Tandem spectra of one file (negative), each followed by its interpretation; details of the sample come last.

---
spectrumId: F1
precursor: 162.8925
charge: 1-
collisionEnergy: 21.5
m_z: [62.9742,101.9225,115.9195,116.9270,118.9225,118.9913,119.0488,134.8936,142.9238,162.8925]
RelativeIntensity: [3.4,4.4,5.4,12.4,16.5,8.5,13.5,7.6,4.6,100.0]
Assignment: Reads as inorganic or metal-containing ion. The spectrum may be mixed. Observed at 223 s.

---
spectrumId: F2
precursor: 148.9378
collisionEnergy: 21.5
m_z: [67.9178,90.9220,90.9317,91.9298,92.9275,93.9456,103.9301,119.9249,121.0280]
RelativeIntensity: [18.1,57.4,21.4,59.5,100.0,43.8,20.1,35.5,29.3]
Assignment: Reads as inorganic or metal-containing ion. The spectrum may be mixed. Observed at 240 s.

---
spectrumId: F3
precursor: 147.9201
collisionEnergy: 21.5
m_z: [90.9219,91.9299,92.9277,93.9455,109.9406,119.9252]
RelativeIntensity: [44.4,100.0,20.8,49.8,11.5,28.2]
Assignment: Reads as inorganic or metal-containing ion. Observed at 238 s.

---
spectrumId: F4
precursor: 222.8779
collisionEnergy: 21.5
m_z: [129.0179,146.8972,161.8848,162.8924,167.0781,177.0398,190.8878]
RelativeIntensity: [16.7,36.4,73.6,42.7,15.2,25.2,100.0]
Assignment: Reads as inorganic or metal-containing ion. Observed at 236 s.

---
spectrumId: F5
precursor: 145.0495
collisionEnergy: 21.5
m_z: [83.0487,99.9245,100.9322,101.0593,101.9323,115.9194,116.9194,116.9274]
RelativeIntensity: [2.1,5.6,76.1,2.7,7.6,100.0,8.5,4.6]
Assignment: Reads as inorganic or metal-containing ion. The spectrum may be mixed. Observed at 238 s.

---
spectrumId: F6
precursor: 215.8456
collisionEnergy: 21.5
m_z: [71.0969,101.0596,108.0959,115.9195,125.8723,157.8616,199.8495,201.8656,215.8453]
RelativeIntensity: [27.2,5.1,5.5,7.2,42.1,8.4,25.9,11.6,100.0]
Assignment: Reads as inorganic or metal-containing ion. Observed at 228 s.

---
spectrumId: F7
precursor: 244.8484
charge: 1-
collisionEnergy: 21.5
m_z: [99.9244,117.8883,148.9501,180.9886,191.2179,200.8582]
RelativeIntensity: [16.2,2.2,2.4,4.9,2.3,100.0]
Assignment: Reads as inorganic or metal-containing ion. A better scan would help confirm this. Observed at 229 s.

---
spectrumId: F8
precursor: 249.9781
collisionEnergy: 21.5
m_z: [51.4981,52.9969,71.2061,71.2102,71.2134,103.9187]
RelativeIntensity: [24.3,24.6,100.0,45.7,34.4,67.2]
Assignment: Reads as inorganic or metal-containing ion. A better scan would help confirm this. Observed at 225 s.

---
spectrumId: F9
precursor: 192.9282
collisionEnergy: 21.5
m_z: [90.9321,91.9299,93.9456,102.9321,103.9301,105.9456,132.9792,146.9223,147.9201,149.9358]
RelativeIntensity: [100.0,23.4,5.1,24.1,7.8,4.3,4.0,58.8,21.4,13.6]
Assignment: Reads as inorganic or metal-containing ion. Observed at 235 s.

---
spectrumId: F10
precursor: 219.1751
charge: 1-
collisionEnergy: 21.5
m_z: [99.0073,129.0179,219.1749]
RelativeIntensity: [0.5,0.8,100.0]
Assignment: Ion formula probably C15H23O-. A better scan would help confirm this. Observed at 236 s.

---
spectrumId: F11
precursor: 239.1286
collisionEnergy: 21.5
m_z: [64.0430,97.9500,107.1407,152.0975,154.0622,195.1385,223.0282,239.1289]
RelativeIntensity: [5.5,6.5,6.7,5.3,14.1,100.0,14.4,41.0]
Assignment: Likely formula C13H20O4 ([M-H]-, ion C13H19O4-). A better scan would help confirm this. Observed at 225 s.
Assigned peaks: 195.1385 C12H19O2- loss of CO2 | 239.1289 C13H19O4- precursor
Chance of each structure for C13H20O4 [M-H]-: CC(C)CC(=O)C1=C(O)C(CC(C)C)OC1=O 6% | CC(C)(C)C(=O)C1(O)OC(=O)C=C1C(C)(C)C (in silico) 6% | other 88%

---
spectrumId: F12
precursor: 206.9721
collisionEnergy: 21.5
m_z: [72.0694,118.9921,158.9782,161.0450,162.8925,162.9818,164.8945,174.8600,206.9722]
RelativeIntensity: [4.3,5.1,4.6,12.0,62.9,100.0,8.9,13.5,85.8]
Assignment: Reads as inorganic or metal-containing ion. Observed at 224 s.

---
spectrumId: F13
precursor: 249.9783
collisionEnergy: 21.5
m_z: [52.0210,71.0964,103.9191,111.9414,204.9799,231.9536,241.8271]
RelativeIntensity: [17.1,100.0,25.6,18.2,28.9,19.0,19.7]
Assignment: Reads as inorganic or metal-containing ion. The spectrum may be mixed. Observed at 240 s.

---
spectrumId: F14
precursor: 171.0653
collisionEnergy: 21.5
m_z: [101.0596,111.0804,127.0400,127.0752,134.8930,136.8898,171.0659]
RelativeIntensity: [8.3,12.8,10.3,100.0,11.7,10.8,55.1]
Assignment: Neutral losses: CO2 to 127.0752. Observed at 236 s.

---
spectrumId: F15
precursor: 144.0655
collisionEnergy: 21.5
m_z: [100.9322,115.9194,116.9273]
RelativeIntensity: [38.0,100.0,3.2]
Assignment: Reads as inorganic or metal-containing ion. Observed at 237 s.

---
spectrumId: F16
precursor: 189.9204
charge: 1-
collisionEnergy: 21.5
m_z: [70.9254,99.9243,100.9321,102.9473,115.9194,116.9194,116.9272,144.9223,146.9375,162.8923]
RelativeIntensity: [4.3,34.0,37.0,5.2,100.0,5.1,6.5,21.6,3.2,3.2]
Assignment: Reads as inorganic or metal-containing ion. Observed at 235 s.

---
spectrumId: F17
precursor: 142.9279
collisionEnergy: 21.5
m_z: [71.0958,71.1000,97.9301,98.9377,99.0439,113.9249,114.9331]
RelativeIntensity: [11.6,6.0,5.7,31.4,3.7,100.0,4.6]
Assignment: Reads as inorganic or metal-containing ion. Observed at 232 s.

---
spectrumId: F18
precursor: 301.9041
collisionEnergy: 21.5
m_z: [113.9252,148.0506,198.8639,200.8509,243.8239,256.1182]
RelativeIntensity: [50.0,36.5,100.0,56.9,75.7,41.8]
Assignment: Reads as inorganic or metal-containing ion. Observed at 230 s.

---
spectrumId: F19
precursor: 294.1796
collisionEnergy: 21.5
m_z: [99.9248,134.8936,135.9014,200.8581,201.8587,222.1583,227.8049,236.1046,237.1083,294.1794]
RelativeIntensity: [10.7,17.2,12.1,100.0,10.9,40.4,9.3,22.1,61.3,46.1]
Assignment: Composition C17H25O4-; not identified further. What was isolated is the M+1 isotope of that ion. The spectrum may be mixed. Observed at 237 s.

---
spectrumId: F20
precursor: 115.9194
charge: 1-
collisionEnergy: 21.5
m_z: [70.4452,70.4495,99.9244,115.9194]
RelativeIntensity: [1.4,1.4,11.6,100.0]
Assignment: Reads as inorganic or metal-containing ion. A better scan would help confirm this. Observed at 233 s.

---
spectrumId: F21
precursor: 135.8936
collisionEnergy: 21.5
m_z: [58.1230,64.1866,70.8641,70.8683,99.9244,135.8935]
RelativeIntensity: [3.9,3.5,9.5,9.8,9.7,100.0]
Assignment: Reads as inorganic or metal-containing ion. A better scan would help confirm this. Observed at 223 s.

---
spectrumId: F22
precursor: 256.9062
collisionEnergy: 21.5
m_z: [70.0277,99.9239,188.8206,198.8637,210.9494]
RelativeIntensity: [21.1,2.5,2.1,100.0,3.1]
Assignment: Reads as inorganic or metal-containing ion. A better scan would help confirm this. Observed at 241 s.

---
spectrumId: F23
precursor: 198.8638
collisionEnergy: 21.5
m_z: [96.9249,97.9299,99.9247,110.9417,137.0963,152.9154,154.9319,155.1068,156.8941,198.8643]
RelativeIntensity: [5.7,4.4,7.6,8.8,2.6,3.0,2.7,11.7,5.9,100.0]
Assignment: Reads as inorganic or metal-containing ion. The spectrum may be mixed. Observed at 234 s.

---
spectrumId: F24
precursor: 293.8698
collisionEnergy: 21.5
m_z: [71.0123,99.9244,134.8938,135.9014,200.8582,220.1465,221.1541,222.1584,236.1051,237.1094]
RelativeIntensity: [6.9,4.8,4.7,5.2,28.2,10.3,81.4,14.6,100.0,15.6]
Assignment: Reads as inorganic or metal-containing ion. The spectrum may be mixed. Observed at 237 s.

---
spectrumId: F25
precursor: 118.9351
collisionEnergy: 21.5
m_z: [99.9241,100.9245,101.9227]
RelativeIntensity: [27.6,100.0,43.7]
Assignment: Reads as inorganic or metal-containing ion. A better scan would help confirm this. The spectrum may be mixed. Observed at 227 s.

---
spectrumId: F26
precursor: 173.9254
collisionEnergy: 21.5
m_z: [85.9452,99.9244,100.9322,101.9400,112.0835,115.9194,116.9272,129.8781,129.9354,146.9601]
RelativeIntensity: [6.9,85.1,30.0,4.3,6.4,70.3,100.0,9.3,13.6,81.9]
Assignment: Reads as inorganic or metal-containing ion. Observed at 229 s.

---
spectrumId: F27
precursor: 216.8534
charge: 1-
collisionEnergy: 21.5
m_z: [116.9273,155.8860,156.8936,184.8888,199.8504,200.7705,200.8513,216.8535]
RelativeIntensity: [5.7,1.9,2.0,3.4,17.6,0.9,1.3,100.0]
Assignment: Reads as inorganic or metal-containing ion. Observed at 237 s.

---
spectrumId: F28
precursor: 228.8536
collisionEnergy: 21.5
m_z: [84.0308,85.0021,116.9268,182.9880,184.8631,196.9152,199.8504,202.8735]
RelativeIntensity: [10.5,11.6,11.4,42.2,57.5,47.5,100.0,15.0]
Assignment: Reads as inorganic or metal-containing ion. Observed at 234 s.

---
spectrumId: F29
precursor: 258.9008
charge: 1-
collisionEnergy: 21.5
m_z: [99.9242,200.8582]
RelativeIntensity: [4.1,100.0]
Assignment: Reads as inorganic or metal-containing ion. Observed at 239 s.

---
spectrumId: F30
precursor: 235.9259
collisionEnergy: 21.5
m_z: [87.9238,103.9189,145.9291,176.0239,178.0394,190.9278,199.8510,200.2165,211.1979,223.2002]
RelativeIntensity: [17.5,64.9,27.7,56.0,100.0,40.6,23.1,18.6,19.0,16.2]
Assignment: Reads as inorganic or metal-containing ion. Observed at 241 s.

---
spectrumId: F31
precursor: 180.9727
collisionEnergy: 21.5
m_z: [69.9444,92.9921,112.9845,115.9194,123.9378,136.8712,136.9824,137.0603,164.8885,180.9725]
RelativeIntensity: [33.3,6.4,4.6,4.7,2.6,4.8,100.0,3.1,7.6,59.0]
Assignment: Reads as inorganic or metal-containing ion. Observed at 231 s.

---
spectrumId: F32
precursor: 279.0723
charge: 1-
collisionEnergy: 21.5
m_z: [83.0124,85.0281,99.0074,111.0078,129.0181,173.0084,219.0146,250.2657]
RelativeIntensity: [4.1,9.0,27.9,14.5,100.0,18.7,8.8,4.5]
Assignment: Composition C10H15O9-; not identified further. Observed at 239 s.

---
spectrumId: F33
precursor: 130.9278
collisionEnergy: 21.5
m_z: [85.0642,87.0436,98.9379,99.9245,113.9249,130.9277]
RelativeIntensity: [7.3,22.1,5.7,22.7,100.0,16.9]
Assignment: Reads as inorganic or metal-containing ion. Observed at 238 s.

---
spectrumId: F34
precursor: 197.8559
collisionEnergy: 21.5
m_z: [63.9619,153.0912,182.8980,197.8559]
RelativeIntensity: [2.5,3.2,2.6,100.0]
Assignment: Reads as inorganic or metal-containing ion. A better scan would help confirm this. Observed at 237 s.

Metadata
Organism or sample type: Solanum lycopersicum
Acquired on: Thermo Q Exactive Plus Orbitrap
Preparation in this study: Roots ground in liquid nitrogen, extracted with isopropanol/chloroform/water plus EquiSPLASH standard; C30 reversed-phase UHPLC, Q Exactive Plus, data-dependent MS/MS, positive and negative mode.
Sample metadata: treatment: hypoxia (48 h waterlogging); material: roots; extract: isopropanol/chloroform/methanol lipid extraction; method: C30 reversed phase, negative mode; strain: Moneymaker
Data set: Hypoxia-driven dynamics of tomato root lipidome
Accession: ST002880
